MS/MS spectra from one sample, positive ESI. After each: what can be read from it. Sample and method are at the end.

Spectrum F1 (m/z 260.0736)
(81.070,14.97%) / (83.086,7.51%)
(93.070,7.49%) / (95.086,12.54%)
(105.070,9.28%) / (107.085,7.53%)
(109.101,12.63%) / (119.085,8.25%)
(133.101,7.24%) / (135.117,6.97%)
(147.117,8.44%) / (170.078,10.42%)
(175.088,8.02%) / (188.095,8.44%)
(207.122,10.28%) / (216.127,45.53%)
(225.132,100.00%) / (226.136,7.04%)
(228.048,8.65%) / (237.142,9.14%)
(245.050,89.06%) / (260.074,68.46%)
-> The ion is C14H14NO2S+. A better scan would help confirm this. RT 5.7 min.

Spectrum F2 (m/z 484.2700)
(57.070,7.15%) [C4H9+] / (60.045,10.30%) [C2H6NO+]
(67.055,6.18%) [C5H7+] / (69.070,5.09%) [C5H9+]
(70.969,4.24%) / (71.086,7.51%) [C5H11+]
(81.070,10.30%) [C6H9+] / (83.086,5.24%) [C6H11+]
(88.039,64.36%) [C3H6NO2+] / (90.055,4.53%) [C3H8NO2+]
(95.086,10.52%) [C7H11+] / (96.008,4.32%) [C4H2NO2+]
(98.984,11.97%) [H4O4P+] / (106.050,31.27%) [C3H8NO3+]
(109.101,6.49%) [C8H13+] / (123.117,5.84%) [C9H15+]
(155.011,39.77%) [C3H8O5P+] / (204.148,5.17%)
(231.904,5.05%) / (299.258,100.00%) [C18H35O3+]
-> Tentatively the lipid LPS 15:0 (C21H42NO9P, [M+H]+). RT 5.7 min.

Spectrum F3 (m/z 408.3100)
(81.070,6.35%) [C6H9+] / (95.086,8.56%) [C7H11+]
(107.085,8.32%) [C8H11+] / (109.101,4.87%) [C8H13+]
(121.101,7.51%) [C9H13+] / (133.101,6.75%) [C10H13+]
(135.117,7.73%) [C10H15+] / (145.101,5.61%) [C11H13+]
(147.117,7.73%) [C11H15+] / (159.117,8.03%) [C12H15+]
(161.133,7.25%) [C12H17+] / (173.133,5.99%) [C13H17+]
(199.148,5.03%) [C15H19+] / (213.164,9.67%) [C16H21+]
(227.179,5.28%) / (243.211,15.39%) [C18H27+]
(319.242,11.36%) [C24H31+ (loss of H11NO4)] / (337.252,49.17%) [C24H33O+ (loss of H9NO3)]
(338.256,5.87%) / (355.263,100.00%) [C24H35O2+ (loss of 2 H2O + NH3)]
(356.266,11.91%) / (373.274,31.64%) [C24H37O3+ (loss of H2O + NH3)]
-> [M+NH4]+ of C24H38O4; a weak lead is 7alpha-hydroxy-3-oxo-5beta-cholan-24-oate, CC(CCC(=O)O)C1CCC2C3C(O)CC4CC(=O)CCC4(C)C3CCC12C or something close to it. Likely class: Steroids and steroid derivatives. RT 5.8 min.
Candidates for C24H38O4 [M+NH4]+, with the chance of each: Apocholic acid, CC(CCC(=O)O)C1CCC2=C3CCC4CC(O)CCC4(C)C3CC(O)C21C 0.30; 7alpha-hydroxy-3-oxo-5beta-cholan-24-oate, CC(CCC(=O)O)C1CCC2C3C(O)CC4CC(=O)CCC4(C)C3CCC12C 0.12; something else 0.58

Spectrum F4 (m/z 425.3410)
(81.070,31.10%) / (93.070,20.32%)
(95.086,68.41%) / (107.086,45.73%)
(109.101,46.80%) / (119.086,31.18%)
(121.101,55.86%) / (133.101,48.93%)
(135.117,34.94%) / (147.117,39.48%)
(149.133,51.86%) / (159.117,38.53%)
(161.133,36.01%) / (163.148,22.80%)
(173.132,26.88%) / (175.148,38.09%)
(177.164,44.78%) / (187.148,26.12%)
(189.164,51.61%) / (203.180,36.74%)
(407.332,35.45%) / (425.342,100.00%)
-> Neutral losses: H2O to 407.332. By mass alone: 173.132 C13H17+, 163.148 C12H19+, 161.133 C12H17+, 159.117 C12H15+, 149.133 C11H17+, 147.117 C11H15+, 135.117 C10H15+, 133.101 C10H13+, 121.101 C9H13+, 119.086 C9H11+, 109.101 C8H13+, 107.086 C8H11+, 95.086 C7H11+, 93.070 C7H9+, 81.070 C6H9+. RT 5.8 min.

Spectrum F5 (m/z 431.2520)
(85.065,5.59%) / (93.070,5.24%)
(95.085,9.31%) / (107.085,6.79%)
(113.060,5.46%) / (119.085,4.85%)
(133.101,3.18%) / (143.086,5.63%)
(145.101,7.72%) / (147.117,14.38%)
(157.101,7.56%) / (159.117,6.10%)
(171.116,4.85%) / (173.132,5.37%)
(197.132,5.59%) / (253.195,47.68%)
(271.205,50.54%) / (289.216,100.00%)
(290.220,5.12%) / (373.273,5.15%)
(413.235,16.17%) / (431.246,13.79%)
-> By mass alone: 173.132 C13H17+, 159.117 C12H15+, 157.101 C12H13+, 147.117 C11H15+, 145.101 C11H13+, 143.086 C11H11+, 113.060 C6H9O2+, 107.085 C8H11+, 95.085 C7H11+, 93.070 C7H9+, 85.065 C5H9O+. RT 5.8 min.

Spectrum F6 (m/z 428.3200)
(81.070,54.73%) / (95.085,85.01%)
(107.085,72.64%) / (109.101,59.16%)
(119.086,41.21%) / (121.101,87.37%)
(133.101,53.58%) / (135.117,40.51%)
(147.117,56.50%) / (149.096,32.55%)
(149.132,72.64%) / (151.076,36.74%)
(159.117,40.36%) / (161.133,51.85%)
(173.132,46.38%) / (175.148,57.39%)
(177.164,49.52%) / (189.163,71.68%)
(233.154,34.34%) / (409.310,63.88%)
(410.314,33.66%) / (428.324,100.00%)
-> Tentative formulas, best first: C24H46NO3S+ (score 0.31, explains 91%). By mass alone: 173.132 C13H17+, 161.133 C12H17+, 159.117 C12H15+, 149.132 C11H17+, 149.096 C10H13O+, 147.117 C11H15+, 135.117 C10H15+, 133.101 C10H13+, 121.101 C9H13+, 119.086 C9H11+, 109.101 C8H13+, 107.085 C8H11+, 95.085 C7H11+, 81.070 C6H9+. RT 5.8 min.

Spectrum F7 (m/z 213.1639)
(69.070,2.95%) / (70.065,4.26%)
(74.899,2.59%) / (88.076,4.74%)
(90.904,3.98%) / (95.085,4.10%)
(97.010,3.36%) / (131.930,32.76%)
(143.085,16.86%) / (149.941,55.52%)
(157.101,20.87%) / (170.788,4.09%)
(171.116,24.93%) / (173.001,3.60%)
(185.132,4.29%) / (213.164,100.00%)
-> The ion is C16H21+. May be an in-source fragment. RT 5.8 min.

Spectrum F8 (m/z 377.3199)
(81.070,24.24%) [C6H9+] / (93.070,10.18%) [C7H9+]
(95.086,34.16%) [C7H11+] / (107.085,18.76%) [C8H11+]
(109.101,22.28%) [C8H13+] / (119.086,26.00%) [C9H11+]
(121.101,17.33%) [C9H13+] / (131.085,21.35%) [C10H11+]
(145.101,36.60%) [C11H13+] / (149.133,23.16%) [C11H17+]
(159.117,24.37%) [C12H15+] / (163.148,10.71%) [C12H19+]
(171.117,19.75%) [C13H15+] / (173.133,36.18%) [C13H17+]
(185.133,44.19%) [C14H17+] / (187.147,30.10%) [C14H19+]
(199.148,40.94%) [C15H19+] / (213.164,24.19%) [C16H21+]
(227.180,9.24%) [C17H23+] / (239.180,9.07%) [C18H23+]
(267.211,16.17%) [C20H27+] / (377.321,100.00%) [C28H41+ (precursor)]
-> Ion formula probably C28H41+. RT 5.8 min.

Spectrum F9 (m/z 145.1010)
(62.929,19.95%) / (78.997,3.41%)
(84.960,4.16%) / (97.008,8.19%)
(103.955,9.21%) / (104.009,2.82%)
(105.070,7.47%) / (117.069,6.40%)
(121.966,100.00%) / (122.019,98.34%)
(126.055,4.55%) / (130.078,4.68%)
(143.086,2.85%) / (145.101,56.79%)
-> Ion formula probably C11H13+. May be an in-source fragment. Much of the strong signal is not assigned to this ion. RT 5.8 min.

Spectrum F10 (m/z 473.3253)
(81.070,16.56%) [C6H9+] / (95.086,23.24%) [C7H11+]
(105.070,13.49%) [C8H9+] / (109.101,19.17%) [C8H13+]
(119.085,18.87%) [C9H11+] / (121.101,25.76%) [C9H13+]
(133.101,12.39%) [C10H13+] / (135.116,11.85%) [C10H15+]
(145.101,11.93%) [C11H13+] / (149.133,16.06%) [C11H17+]
(159.117,11.41%) [C12H15+] / (161.133,16.05%) [C12H17+]
(175.148,24.21%) [C13H19+] / (177.164,31.13%) [C13H21+]
(187.148,15.75%) [C14H19+] / (189.164,29.86%) [C14H21+]
(193.159,12.34%) [C13H21O+] / (203.179,11.60%) [C15H23+]
(391.301,11.83%) / (409.310,29.54%)
(427.320,18.65%) [C26H44NaO3+ (loss of CH2O2)] / (473.324,100.00%) [C27H46NaO5+ (precursor)]
-> [M+Na]+ of C27H46O5, probably trihydroxycholestanoic acid, CC(CCCC(C)C1CCC2C3C(O)CC4CC(O)CCC4(C)C3CC(O)C12C)C(=O)O. Likely class: Steroids and steroid derivatives. This ion alone may not settle the call. RT 5.8 min.

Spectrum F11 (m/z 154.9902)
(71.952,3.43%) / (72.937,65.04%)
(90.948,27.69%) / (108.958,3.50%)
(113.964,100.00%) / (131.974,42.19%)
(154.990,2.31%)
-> Reads as inorganic or metal-containing ion. RT 5.9 min.

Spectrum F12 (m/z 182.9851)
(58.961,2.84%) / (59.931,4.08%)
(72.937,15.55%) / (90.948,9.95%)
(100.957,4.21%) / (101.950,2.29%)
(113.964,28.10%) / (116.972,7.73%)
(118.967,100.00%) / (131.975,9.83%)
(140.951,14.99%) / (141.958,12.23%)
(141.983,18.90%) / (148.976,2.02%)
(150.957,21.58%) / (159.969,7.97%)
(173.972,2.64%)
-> Reads as inorganic or metal-containing ion. RT 5.9 min.

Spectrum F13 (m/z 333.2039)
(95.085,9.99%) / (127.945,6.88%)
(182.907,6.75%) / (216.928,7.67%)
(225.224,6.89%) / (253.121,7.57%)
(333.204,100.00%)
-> Ion formula probably C18H30NaO4+. A better scan would help confirm this. RT 5.9 min.

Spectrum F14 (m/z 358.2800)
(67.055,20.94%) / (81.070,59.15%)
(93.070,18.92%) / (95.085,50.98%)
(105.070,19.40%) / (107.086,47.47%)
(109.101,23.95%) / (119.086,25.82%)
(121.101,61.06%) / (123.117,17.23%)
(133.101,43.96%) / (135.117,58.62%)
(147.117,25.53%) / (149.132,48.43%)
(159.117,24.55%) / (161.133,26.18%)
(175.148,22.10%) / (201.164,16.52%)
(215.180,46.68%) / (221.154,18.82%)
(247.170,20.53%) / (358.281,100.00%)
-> By mass alone: 149.132 C11H17+, 147.117 C11H15+, 135.117 C10H15+, 133.101 C10H13+, 123.117 C9H15+, 121.101 C9H13+, 119.086 C9H11+, 109.101 C8H13+, 107.086 C8H11+, 105.070 C8H9+, 95.085 C7H11+, 93.070 C7H9+, 81.070 C6H9+, 67.055 C5H7+. RT 5.9 min.

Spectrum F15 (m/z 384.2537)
(52.074,5.48%) / (81.070,8.12%) [C6H9+]
(95.086,31.23%) [C7H11+] / (109.101,8.89%) [C8H13+]
(119.085,12.95%) [C9H11+] / (121.101,13.46%) [C9H13+]
(161.132,9.44%) [C12H17+] / (211.882,8.92%)
(320.256,39.62%) / (384.255,100.00%) [C24H34NO3+ (precursor)]
-> Ion formula probably C24H34NO3+. This spectrum alone may not be enough to confirm it. RT 5.9 min.

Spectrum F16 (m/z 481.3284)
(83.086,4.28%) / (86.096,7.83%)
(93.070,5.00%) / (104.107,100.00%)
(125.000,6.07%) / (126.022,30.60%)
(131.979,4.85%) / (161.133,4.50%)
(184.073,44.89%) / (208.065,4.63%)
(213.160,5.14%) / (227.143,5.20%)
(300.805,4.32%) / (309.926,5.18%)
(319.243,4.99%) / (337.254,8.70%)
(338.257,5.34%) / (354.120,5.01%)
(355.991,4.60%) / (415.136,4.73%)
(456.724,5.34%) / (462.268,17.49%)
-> By mass alone: 104.107 C5H14NO+, 86.096 C5H12N+. Often a marker: 104.107 (choline); isomers are possible. RT 5.9 min.

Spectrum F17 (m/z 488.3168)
(69.070,2.44%) [C5H9+] / (75.026,2.03%) [C3H7S+]
(78.078,1.91%) / (93.070,2.44%) [C7H9+]
(95.086,2.64%) [C7H11+] / (116.941,2.35%)
(121.101,2.24%) [C9H13+] / (127.144,2.46%)
(197.201,2.19%) / (234.168,2.20%)
(264.268,22.31%) [C18H34N+] / (265.272,2.75%)
(419.177,9.39%) / (488.316,100.00%) [C27H47NNaO3S+ (precursor)]
-> [M+Na]+ of C27H47NO3S; a weak lead is CSCCNC(=O)CCC(C)C1CCC2C3CCC4CC(O)CCC4(C)C3CC(O)C12C or something close to it. Likely class: Steroids and steroid derivatives. This ion alone may not settle the call. RT 6.0 min.

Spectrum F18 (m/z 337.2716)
(55.055,22.23%) [C4H7+] / (57.034,22.22%) [C3H5O+]
(67.055,48.78%) [C5H7+] / (69.070,35.67%) [C5H9+]
(79.054,9.59%) [C6H7+] / (81.070,73.78%) [C6H9+]
(83.086,24.99%) [C6H11+] / (91.054,7.22%) [C7H7+]
(93.070,24.15%) [C7H9+] / (95.085,59.62%) [C7H11+]
(97.101,5.57%) [C7H13+] / (105.070,7.60%) [C8H9+]
(107.086,18.75%) [C8H11+] / (109.101,22.49%) [C8H13+]
(119.086,5.59%) [C9H11+] / (121.101,8.13%) [C9H13+]
(123.044,6.73%) [C7H7O2+] / (123.117,9.92%) [C9H15+]
(133.101,7.48%) [C10H13+] / (147.117,7.59%) [C11H15+]
(209.133,16.17%) / (337.275,100.00%) [C21H37O3+ (precursor)]
-> Tentatively the lipid MG 18:2 (C21H38O4, [M+H-H2O]+). RT 6.0 min.

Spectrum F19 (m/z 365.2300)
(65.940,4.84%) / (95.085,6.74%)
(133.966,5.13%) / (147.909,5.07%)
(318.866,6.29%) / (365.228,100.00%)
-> Ion formula probably C19H34NaO5+. A better scan would help confirm this. RT 6.0 min.

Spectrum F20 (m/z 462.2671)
(95.085,10.27%) [C7H11+] / (107.085,19.15%) [C8H11+]
(119.086,9.14%) [C9H11+] / (123.117,8.70%) [C9H15+]
(126.022,100.00%) [C2H8NO3S+] / (145.101,18.25%) [C11H13+]
(147.117,9.59%) [C11H15+] / (157.101,10.36%) [C12H13+]
(159.117,19.90%) [C12H15+] / (183.117,10.99%) [C14H15+]
(185.133,22.99%) [C14H17+] / (199.148,18.91%) [C15H19+]
(208.064,25.07%) [C7H14NO4S+] / (209.133,28.96%) [C16H17+]
(211.148,9.59%) [C16H19+] / (213.164,18.87%) [C16H21+]
(223.148,8.49%) [C17H19+] / (227.143,34.69%) [C16H19O+]
(227.180,8.39%) [C17H23+] / (319.242,45.43%) [C24H31+]
(337.252,83.89%) [C24H33O+] / (462.267,79.49%) [C26H40NO4S+ (precursor)]
-> Ion formula probably C26H40NO4S+. RT 6.1 min.

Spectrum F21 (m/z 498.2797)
(57.070,13.02%) [C4H9+] / (71.086,10.05%) [C5H11+]
(88.039,34.45%) [C3H6NO2+] / (95.085,9.34%) [C7H11+]
(97.101,6.55%) [C7H13+] / (106.050,24.90%) [C3H8NO3+]
(109.101,10.76%) [C8H13+] / (121.101,6.13%) [C9H13+]
(126.022,10.21%) / (149.096,35.77%) [C10H13O+]
(155.011,30.47%) [C3H8O5P+] / (172.099,6.48%)
(175.148,8.11%) [C13H19+] / (185.133,8.15%) [C14H17+]
(248.308,6.49%) / (255.173,6.43%) [C11H28O4P+]
(313.273,100.00%) [C19H37O3+] / (326.272,8.54%)
(393.238,6.77%) [C19H38O6P+] / (393.315,8.01%)
(411.325,22.88%) / (457.333,7.46%)
-> Tentatively the lipid LPS 16:0 (C22H44NO9P, [M+H]+). A better scan would help confirm this. RT 6.1 min.

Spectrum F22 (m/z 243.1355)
(59.990,5.08%) / (67.055,4.96%) [C5H7+]
(95.086,5.83%) [C7H11+] / (119.085,5.18%) [C9H11+]
(133.101,5.89%) [C10H13+] / (147.117,8.92%) [C11H15+ (loss of C3H5NaO2)]
(157.101,7.49%) [C12H13+ (loss of C2H7NaO2)] / (159.117,9.24%) [C12H15+ (loss of C2H5NaO2)]
(161.133,8.40%) [C12H17+ (loss of C2H3NaO2)] / (173.133,6.77%) [C13H17+ (loss of CH3NaO2)]
(187.148,8.65%) / (197.132,31.37%)
(220.859,5.61%) / (228.832,4.84%)
(231.886,5.43%) / (239.842,5.33%)
(243.137,100.00%) [C14H20NaO2+ (precursor)]
-> The ion is C14H20NaO2+. This ion alone may not settle the call. RT 6.1 min.

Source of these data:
Source: Mus musculus
Instrument: Q Exactive
Extract: methanol-water (1:1)
Strain: C57BL/6N
Material: stool
Sleep: ad libitum
Time: pre sleep deprivation
Method: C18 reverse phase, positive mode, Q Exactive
Treatment: MV
Latitude and longitude as deposited: 42.06 N, 87.67 W
Title: ONR Primary - Stool
Tags: sleep, GNPS, ONR, Stool, Metabolomics
MassIVE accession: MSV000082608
